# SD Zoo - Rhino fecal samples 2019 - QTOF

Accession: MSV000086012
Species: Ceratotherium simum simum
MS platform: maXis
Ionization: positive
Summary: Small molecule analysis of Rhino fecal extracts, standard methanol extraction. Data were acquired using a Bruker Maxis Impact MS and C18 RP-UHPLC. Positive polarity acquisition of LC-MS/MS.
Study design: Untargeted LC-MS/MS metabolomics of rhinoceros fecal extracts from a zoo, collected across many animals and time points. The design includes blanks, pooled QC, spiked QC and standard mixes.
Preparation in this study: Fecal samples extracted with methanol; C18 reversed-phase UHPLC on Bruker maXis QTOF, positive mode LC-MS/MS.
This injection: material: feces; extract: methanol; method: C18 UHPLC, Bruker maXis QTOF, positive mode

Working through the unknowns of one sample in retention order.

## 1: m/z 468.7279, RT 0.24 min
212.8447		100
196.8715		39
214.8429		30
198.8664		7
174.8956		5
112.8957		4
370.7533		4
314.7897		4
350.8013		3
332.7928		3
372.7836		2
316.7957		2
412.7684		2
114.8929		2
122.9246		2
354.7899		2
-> Reads as inorganic or metal-containing ion.

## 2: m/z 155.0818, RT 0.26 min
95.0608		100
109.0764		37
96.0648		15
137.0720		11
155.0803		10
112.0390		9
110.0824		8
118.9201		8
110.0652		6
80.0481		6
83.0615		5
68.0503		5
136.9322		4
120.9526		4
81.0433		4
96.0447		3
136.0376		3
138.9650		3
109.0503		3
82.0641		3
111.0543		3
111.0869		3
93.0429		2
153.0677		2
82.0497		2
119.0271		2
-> Mass differences fit H2O to 137.0720, CH2O2 to 109.0764, C2H4O2 to 95.0608. Assigned ions: 137.0720 C7H9N2O+, 112.0390 C5H6NO2+, 109.0764 C6H9N2+, 95.0608 C5H7N2+. Ion C7H11N2O2+, likely [M+H]+ of C7H10N2O2; structure open.
Possible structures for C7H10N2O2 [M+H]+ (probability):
3-(3-methylimidazol-4-yl)propanoic acid, Cn1cncc1CCC(=O)O, p=15%
something else, p=85%

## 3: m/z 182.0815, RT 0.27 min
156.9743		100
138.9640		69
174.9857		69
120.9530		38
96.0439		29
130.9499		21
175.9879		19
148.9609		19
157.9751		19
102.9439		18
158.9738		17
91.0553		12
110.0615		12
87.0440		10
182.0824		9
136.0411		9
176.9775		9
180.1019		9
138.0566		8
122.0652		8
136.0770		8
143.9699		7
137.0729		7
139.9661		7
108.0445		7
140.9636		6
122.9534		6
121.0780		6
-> Fragment formulas: 136.0770 C8H10NO+, 108.0445 C6H6NO+, 96.0439 C5H6NO+, 91.0553 C7H7+, 87.0440 C4H7O2+. Ion C9H12NO3+, likely [M+H]+ of C9H11NO3; structure open. Some main peaks are unassigned, so the spectrum may be mixed.

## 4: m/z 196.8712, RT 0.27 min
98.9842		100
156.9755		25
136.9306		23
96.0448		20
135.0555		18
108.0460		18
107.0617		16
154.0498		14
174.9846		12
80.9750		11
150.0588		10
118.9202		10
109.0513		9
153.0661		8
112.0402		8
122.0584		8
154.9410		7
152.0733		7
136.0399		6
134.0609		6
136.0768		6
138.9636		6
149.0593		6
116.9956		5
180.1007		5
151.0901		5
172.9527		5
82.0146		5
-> Not annotated.

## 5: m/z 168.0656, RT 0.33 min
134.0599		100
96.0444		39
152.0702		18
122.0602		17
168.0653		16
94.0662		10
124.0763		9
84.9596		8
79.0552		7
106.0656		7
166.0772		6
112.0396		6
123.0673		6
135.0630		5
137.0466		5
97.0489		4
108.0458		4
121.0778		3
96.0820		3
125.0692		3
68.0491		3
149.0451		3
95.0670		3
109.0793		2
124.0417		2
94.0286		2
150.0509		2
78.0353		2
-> Mass differences fit CH2O2 to 122.0602. Fragments: 122.0602 C7H8NO+, 96.0444 C5H6NO+. Composition C8H10NO3+; not identified further.

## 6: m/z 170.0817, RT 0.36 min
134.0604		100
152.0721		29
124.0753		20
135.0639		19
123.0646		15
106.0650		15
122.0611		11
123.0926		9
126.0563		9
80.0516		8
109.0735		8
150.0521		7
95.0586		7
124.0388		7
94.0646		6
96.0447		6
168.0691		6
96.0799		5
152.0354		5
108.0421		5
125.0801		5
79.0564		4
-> Mass differences fit H2O to 152.0721, 2 H2O to 134.0604, CH2O2 to 124.0753, CH2O2 + H2O to 106.0650. Peaks explained: 152.0721 C8H10NO2+, 134.0604 C8H8NO+, 126.0563 C6H8NO2+, 124.0753 C7H10NO+, 122.0611 C7H8NO+, 106.0650 C7H8N+. [M+H]+ of C8H11NO3, probably pyridoxine, Cc1ncc(CO)c(CO)c1O. Class: Pyridines and derivatives.
Possible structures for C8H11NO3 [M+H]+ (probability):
pyridoxine, Cc1ncc(CO)c(CO)c1O, p=88%
something else, p=12%

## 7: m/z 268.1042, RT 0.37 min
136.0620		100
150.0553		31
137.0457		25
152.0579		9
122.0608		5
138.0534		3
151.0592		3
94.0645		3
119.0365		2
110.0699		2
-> Mass differences fit C5H8O4 to 136.0620. Fragment formulas: 150.0553 C8H8NO2+, 137.0457 C5H5N4O+, 122.0608 C7H8NO+. [M+H]+ of C10H13N5O4, probably Adenosine, Nc1ncnc2c1ncn2C1OC(CO)C(O)C1O. Class: Purine nucleosides.
Possible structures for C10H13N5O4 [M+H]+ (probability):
Adenosine, Nc1ncnc2c1ncn2C1OC(CO)C(O)C1O, p=74%
something else, p=26%

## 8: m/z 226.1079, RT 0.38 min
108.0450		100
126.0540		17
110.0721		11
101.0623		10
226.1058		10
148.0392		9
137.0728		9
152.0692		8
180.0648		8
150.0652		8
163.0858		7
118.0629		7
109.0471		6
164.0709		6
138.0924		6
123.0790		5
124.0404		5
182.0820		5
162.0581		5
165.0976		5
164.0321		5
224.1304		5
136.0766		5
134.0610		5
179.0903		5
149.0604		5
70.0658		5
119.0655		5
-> Fragment formulas: 164.0709 C9H10NO2+, 148.0392 C8H6NO2+, 138.0924 C8H12NO+, 108.0450 C6H6NO+. Ion C11H16NO4+, likely [M+H]+ of C11H15NO4; structure open.
